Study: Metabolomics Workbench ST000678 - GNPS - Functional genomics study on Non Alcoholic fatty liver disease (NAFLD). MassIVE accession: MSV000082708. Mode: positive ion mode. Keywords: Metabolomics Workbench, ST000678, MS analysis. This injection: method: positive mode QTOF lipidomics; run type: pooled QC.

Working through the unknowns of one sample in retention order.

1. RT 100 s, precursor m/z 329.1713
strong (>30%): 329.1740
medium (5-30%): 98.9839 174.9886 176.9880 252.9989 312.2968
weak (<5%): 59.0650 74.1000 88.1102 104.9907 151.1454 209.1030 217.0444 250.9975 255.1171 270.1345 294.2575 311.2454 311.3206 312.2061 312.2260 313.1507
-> Composition C18H26NaO4+; not identified further. Another ion of the same compound would help confirm this.

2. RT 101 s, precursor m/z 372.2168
strong (>30%): 133.0647 [C9H9O+] 159.1164 [C12H15+] 283.2624 372.2159 [C22H30NO4+ (precursor)]
medium (5-30%): 144.0904 205.1236 309.1834 [C21H25O2+ (CH5NO2 lost)] 355.1100 355.1898 [C22H27O4+ (NH3 lost)] 355.2644
-> Composition C22H30NO4+; not identified further. Confidence 0.93.

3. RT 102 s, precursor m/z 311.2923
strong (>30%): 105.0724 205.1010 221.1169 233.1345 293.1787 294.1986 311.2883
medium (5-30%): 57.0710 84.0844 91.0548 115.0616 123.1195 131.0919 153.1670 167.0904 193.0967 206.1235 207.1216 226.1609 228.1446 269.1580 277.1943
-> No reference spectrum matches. No confident formula. Low-mass fragments fit 91.0548 C7H7+. Commonly read as 91.0548 (benzyl or tropylium), though other structures fit.

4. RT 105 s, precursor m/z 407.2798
strong (>30%): 149.0224 [C8H5O3+] 407.2798 [C24H39O5+ (precursor)]
medium (5-30%): 129.1252 167.0312 239.1598 261.1432 279.1559
weak (<5%): 111.1154
-> Likely formula C24H38O5 ([M+H]+, ion C24H39O5+). A better scan would help confirm this. Confidence 0.92.

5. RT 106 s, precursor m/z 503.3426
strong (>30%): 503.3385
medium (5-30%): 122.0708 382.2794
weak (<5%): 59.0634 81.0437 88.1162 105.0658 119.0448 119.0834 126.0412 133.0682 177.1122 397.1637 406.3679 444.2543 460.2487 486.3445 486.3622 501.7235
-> Ion formula probably C28H47N4O2S+. A better scan would help confirm this.

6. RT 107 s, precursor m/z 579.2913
strong (>30%): 301.1391 [C16H22NaO4+]
medium (5-30%): 579.2917 [C32H44NaO8+ (precursor)]
-> Ion formula probably C32H44NaO8+. A better scan would help confirm this. Confidence 0.87.

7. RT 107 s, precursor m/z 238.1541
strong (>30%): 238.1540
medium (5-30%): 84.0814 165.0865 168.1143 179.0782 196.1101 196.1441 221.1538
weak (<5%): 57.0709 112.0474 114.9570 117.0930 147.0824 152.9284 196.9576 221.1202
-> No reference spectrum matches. No confident formula. Precursor loses C2H2O to 196.1441. Low-mass fragments fit 84.0814 C5H10N+. Commonly read as 84.0814 (lysine or pipecolate immonium), though other structures fit.

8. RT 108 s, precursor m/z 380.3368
strong (>30%): 195.1222 [C8H19O5+ (C12H27N lost)] 363.3109 [C20H43O5+ (NH3 lost)] 380.3373 [C20H46NO5+ (precursor)]
medium (5-30%): 89.0607 102.1283 133.0857 177.1118
weak (<5%): 151.0957 [C6H15O4+]
-> [M+NH4]+ of C20H42O5; probably 3,6,9,12-Tetraoxatetracosan-1-ol, CCCCCCCCCCCCOCCOCCOCCOCCO or a near isomer. Confidence 0.79.
Ranked candidates for C20H42O5 [M+NH4]+: 3,6,9,12-Tetraoxatetracosan-1-ol, CCCCCCCCCCCCOCCOCCOCCOCCO: 79%; 2-[2-[2-[2-(3-methylundecoxy)ethoxy]ethoxy]ethoxy]ethanol, CCCCCCCCC(C)CCOCCOCCOCCOCCO: 4%; none of these: 17%

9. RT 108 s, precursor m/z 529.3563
strong (>30%): 122.0715 [C6H8N3+] 408.2940 [C24H42NO2S+ (C6H7N3 lost)] 529.3565 [C30H49N4O2S+ (precursor)]
weak (<5%): 126.0368 [C6H8NS+]
-> Likely formula C30H49N4O2S ([M]+, ion C30H49N4O2S+). Class: Diazines. Confidence 0.88.
Ranked candidates for C30H49N4O2S [M]+: CCCCCCCCC=CCCCCCCCC(=O)OCCc1sc[n+](Cc2cnc(C)nc2N)c1C (in silico): 14%; none of these: 86%

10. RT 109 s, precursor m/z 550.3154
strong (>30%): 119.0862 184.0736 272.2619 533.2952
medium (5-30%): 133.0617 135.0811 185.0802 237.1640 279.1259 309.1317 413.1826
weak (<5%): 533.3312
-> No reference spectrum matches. No confident formula. Low-mass fragments fit 135.0811 C9H11O+, 119.0862 C9H11+.

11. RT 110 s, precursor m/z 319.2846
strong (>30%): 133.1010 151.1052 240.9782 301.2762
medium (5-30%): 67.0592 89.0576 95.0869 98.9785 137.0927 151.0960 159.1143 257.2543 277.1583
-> Composition C18H39O4+; not identified further. A better scan would help confirm this.

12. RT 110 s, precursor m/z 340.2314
strong (>30%): 340.2296 [C19H34NO2S+ (precursor)]
medium (5-30%): 81.0699 [C6H9+] 121.1020 [C9H13+] 136.0435 [C4H10NO2S+ (piece *SCC(N)C(=O)OC)] 137.1317 [C10H17+ (piece *CC=C(C)CCC=C(C)C)] 149.1324 [C11H17+ (C8H17NO2S lost)]
weak (<5%): 93.0751 95.0857 [C7H11+] 107.0870 109.1022 119.0162 [C4H7O2S+] 123.1162 [C9H15+ (piece *C=C(C)CCC=C(C)C)] 135.1153 167.1055 183.1037 205.1960 [C15H25+ (piece *CC=C(C)CCC=C(C)CCC=C(C)C)] 237.1742 281.1719 281.1929 [C17H29OS+ (C2H5NO lost)] 322.2641 323.2037 [C19H31O2S+ (NH3 lost)] 323.2631
-> Likely S-[(2E,6E)-farnesyl]-cysteine methyl ester, COC(=O)C(N)CSCC=C(C)CCC=C(C)CCC=C(C)C (C19H33NO2S, [M+H]+). Class: Prenol lipids. Confidence 0.71.
Ranked candidates for C19H33NO2S [M+H]+: S-[(2E,6E)-farnesyl]-cysteine methyl ester, COC(=O)C(N)CSCC=C(C)CCC=C(C)CCC=C(C)C: 71%; none of these: 29%

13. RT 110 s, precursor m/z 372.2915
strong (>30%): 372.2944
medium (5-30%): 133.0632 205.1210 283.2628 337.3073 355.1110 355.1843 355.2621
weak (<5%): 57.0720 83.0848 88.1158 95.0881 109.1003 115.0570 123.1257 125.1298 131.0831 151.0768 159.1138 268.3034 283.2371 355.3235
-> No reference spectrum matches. No confident formula. Low-mass fragments fit 109.1003 C8H13+, 83.0848 C6H11+.

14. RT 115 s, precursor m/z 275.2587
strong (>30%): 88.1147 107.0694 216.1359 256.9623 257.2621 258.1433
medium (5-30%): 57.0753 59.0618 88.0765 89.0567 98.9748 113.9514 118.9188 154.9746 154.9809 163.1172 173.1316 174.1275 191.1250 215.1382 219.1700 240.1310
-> Ion formula probably C16H35O3+. A better scan would help confirm this.

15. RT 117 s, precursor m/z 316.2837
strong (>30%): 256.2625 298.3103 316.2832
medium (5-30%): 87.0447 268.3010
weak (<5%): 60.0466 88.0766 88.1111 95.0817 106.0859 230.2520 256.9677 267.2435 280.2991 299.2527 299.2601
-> Composition C18H38NO3+; not identified further.

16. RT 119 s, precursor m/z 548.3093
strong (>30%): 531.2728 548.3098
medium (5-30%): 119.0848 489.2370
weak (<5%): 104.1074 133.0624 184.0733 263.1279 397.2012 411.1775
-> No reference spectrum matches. No confident formula. Precursor loses C3H9N to 489.2370. Low-mass fragments fit 119.0848 C9H11+, 104.1074 C5H14NO+.

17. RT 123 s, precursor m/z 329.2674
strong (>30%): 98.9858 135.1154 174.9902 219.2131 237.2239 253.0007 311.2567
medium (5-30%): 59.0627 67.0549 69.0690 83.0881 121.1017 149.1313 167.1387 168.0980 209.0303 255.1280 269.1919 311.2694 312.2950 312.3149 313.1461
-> Composition C19H37O4+; not identified further. A better scan would help confirm this.

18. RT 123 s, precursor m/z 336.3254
strong (>30%): 319.2992 [C22H39O+ (NH3 lost)] 336.3261 [C22H42NO+ (precursor)]
medium (5-30%): 151.0959 301.2878 [C22H37+ (H2O + NH3 lost)]
weak (<5%): 55.0570 69.0725 81.0724 93.0695 [C7H9+] 95.0867 109.1012 [C8H13+] 123.1173 [C9H15+] 133.1007 [C10H13+] 147.1179 161.1308 177.1669 181.1470 189.1551 193.1554 238.2122 240.2273 254.2508 318.3149 [C22H40N+ (H2O lost)]
-> Ion formula probably C22H42NO+. Confidence 0.87.

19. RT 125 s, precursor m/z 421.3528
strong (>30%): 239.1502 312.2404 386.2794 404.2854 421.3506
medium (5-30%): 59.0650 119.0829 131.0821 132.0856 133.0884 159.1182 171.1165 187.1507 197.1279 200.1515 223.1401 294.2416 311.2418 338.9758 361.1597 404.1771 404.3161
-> Composition C23H49O6+; not identified further. Another ion of the same compound would help confirm this.

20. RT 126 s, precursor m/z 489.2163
strong (>30%): 321.0287 [C11H15O7P2+ (C12H24 lost)] 377.0890 [C15H23O7P2+ (C8H16 lost)] 433.1531 [C19H31O7P2+ (C4H8 lost)] 489.2146 [C23H39O7P2+ (precursor)]
medium (5-30%): 147.0187
-> Ion formula probably C23H39O7P2+. Another ion of the same compound would help confirm this. Confidence 0.80.

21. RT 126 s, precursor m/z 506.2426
strong (>30%): 321.0287 [C11H15O7P2+ (C12H27N lost)] 377.0916 [C15H23O7P2+ (C8H19N lost)] 433.1530 [C19H31O7P2+ (C4H11N lost)] 489.2160 [C23H39O7P2+ (NH3 lost)] 506.2395 [C23H42NO7P2+ (precursor)]
medium (5-30%): 147.0204 [C5H8O3P+]
-> Likely formula C23H38O7P2 ([M+NH4]+, ion C23H42NO7P2+). Confidence 0.81.
Ranked candidates for C23H38O7P2 [M+NH4]+: CC(C)(C)c1cc(C(C)(C)C)c(OP2OCC3(CO2)COP(=O)(O)OC3)c(C(C)(C)C)c1 (in silico): 18%; none of these: 82%

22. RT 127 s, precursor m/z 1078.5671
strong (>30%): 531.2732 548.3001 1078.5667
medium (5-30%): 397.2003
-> Ion formula probably C66H80NO12+. Another ion of the same compound would help confirm this. Some main peaks are unassigned, so the spectrum may be mixed.
